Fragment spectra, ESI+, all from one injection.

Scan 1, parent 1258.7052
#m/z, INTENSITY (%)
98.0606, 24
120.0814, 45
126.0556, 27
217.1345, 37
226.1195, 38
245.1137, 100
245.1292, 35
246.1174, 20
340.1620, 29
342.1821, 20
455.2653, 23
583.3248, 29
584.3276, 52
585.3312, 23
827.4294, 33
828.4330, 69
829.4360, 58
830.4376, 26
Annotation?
Low-mass fragments fit 126.0556 C6H8NO2+, 120.0814 C8H10N+, 98.0606 C5H8NO+. Commonly read as 120.0814 (phenylalanine immonium), though other structures fit. RT 751 s.

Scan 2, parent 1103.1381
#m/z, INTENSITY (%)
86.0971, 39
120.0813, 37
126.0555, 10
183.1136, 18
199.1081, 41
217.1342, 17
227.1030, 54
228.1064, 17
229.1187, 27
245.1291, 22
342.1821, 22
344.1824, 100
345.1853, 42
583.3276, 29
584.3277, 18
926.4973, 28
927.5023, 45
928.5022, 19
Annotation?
Low-mass fragments fit 126.0555 C6H8NO2+, 120.0813 C8H10N+, 86.0971 C5H12N+. Commonly read as 120.0813 (phenylalanine immonium), 86.0971 (leucine or isoleucine immonium), though other structures fit. RT 769 s.

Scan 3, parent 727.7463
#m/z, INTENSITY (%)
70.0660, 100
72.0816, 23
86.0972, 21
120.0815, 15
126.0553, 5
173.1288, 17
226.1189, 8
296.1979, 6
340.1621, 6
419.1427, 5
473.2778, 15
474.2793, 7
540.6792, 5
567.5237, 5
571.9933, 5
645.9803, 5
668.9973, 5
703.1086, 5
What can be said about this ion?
Low-mass fragments fit 173.1288 C8H17N2O2+, 120.0815 C8H10N+, 86.0972 C5H12N+. Commonly read as 120.0815 (phenylalanine immonium), 86.0972 (leucine or isoleucine immonium), though other structures fit. RT 777 s.

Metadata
Organism or sample type: Pseudomonas fluorescens
Instrument: Q Exactive
Preparation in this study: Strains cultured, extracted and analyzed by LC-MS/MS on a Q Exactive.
Strain: XD-MeHg-B2
Project: Tiny Earth JGI strains Batch 1
Tags: Tiny Earth, JGI, Antibiotic Discovery
